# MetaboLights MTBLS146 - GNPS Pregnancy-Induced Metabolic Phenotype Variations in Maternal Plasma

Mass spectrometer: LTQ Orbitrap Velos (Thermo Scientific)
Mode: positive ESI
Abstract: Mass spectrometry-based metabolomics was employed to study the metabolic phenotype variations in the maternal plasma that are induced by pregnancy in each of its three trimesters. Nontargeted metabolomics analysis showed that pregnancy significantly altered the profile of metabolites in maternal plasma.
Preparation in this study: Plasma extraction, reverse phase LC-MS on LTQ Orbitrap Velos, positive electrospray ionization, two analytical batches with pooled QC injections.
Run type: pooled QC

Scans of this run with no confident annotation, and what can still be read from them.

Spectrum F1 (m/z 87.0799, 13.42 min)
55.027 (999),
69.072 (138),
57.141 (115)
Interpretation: Ion formula probably C5H11O+. A better scan would help confirm this. Much of the strong signal is not assigned to this ion.

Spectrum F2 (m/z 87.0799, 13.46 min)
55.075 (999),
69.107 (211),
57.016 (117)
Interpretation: Ion formula probably C5H11O+. A better scan would help confirm this. Much of the strong signal is not assigned to this ion.

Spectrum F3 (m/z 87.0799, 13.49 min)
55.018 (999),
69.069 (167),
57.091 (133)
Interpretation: Ion formula probably C5H11O+. A better scan would help confirm this. Much of the strong signal is not assigned to this ion.

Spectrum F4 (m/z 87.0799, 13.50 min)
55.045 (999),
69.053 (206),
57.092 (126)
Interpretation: Ion formula probably C5H11O+. A better scan would help confirm this. Much of the strong signal is not assigned to this ion.

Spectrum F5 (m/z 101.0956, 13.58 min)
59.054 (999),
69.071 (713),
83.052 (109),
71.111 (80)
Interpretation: Ion formula probably C6H13O+. A better scan would help confirm this. Much of the strong signal is not assigned to this ion.

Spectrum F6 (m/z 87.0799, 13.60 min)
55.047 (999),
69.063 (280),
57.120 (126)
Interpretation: Ion formula probably C5H11O+. A better scan would help confirm this. Much of the strong signal is not assigned to this ion.

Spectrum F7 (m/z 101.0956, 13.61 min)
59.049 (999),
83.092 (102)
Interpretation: Ion C6H13O+, likely [M+H]+ of C6H12O; structure open. (p = 0.83).
Peaks:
  m/z 59.049 C3H7O+ (C3H6 lost)
Possible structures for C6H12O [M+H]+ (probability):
  hexanal, CCCCCC=O: 36%
  1-methoxy-1,2-dimethylcyclopropane, COC1(C)CC1C: 4%
  2,2,3-trimethyloxetane, CC1COC1(C)C: 3%
  other: 57%

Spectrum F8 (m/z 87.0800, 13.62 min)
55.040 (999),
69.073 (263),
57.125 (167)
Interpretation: Composition C5H11O+; not identified further. A better scan would help confirm this. Much of the strong signal is not assigned to this ion.

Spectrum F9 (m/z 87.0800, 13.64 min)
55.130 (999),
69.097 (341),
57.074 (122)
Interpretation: Ion formula probably C5H11O+. A better scan would help confirm this. Much of the strong signal is not assigned to this ion.

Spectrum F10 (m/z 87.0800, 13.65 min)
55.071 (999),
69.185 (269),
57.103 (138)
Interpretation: Composition C5H11O+; not identified further. A better scan would help confirm this. Much of the strong signal is not assigned to this ion.

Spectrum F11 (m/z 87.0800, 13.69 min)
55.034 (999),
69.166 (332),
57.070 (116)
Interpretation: Composition C5H11O+; not identified further. A better scan would help confirm this. Much of the strong signal is not assigned to this ion.

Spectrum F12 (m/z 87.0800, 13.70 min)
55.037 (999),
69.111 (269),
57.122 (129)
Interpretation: Ion formula probably C5H11O+. A better scan would help confirm this. Much of the strong signal is not assigned to this ion.

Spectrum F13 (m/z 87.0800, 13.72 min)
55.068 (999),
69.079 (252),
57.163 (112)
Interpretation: Ion formula probably C5H11O+. A better scan would help confirm this. Much of the strong signal is not assigned to this ion.

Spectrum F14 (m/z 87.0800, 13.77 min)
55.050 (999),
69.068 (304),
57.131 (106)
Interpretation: Ion C5H11O+, likely [M+H]+ of C5H10O; structure open. Much of the strong signal is not assigned to this ion.

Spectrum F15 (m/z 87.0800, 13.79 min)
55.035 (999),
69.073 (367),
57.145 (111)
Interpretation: Ion formula probably C5H11O+. Much of the strong signal is not assigned to this ion.

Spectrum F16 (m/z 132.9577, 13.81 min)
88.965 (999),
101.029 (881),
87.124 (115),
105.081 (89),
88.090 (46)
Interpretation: Reads as inorganic or metal-containing ion. A better scan would help confirm this. (p = 0.74)

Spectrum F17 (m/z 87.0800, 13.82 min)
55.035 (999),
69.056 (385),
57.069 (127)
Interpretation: Composition C5H11O+; not identified further. A better scan would help confirm this. Much of the strong signal is not assigned to this ion.

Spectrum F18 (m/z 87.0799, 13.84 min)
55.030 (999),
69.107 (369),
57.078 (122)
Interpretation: Composition C5H11O+; not identified further. A better scan would help confirm this. Much of the strong signal is not assigned to this ion.

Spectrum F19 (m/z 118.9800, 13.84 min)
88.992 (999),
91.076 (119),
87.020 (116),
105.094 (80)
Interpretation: Reads as inorganic or metal-containing ion. A better scan would help confirm this. (p = 0.78)

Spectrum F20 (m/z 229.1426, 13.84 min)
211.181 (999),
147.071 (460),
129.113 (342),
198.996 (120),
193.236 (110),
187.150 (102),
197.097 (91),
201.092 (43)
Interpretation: Ion formula probably C12H21O4+. A better scan would help confirm this. Much of the strong signal is not assigned to this ion.

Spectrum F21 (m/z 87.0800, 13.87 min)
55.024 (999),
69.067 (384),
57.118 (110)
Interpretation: Ion formula probably C5H11O+. A better scan would help confirm this. Much of the strong signal is not assigned to this ion.

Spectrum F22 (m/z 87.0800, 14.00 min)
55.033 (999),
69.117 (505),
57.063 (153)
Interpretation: Ion formula probably C5H11O+. Much of the strong signal is not assigned to this ion.

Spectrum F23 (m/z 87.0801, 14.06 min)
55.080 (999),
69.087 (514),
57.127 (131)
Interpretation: Ion formula probably C5H11O+. A better scan would help confirm this. Much of the strong signal is not assigned to this ion.

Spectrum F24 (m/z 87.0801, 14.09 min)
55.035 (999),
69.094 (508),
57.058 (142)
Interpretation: Ion formula probably C5H11O+. Much of the strong signal is not assigned to this ion.

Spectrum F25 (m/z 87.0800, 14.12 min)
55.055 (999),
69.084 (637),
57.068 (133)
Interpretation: Ion C5H11O+, likely [M+H]+ of C5H10O; structure open. A better scan would help confirm this. (p = 0.76).
Peaks:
  m/z 57.068 C4H9+ (CH2O lost)
  m/z 55.055 C4H7+ (CH4O lost)
Possible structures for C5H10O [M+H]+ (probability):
  Isovaleraldehyde, CC(C)CC=O: 26%
  2-methylbutanal, CCC(C)C=O: 4%
  3-Pentanone, CCC(=O)CC: 3%
  other: 67%

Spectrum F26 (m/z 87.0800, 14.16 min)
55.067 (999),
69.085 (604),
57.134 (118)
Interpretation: Ion formula probably C5H11O+. Much of the strong signal is not assigned to this ion.

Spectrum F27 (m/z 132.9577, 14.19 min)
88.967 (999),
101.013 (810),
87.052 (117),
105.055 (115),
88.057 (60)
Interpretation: Reads as inorganic or metal-containing ion. A better scan would help confirm this. (p = 0.75)

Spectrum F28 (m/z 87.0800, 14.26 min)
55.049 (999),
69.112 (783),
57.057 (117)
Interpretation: Composition C5H11O+; not identified further. A better scan would help confirm this. Much of the strong signal is not assigned to this ion.

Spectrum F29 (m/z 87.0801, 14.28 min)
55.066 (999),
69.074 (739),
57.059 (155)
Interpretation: Ion formula probably C5H11O+. Much of the strong signal is not assigned to this ion.
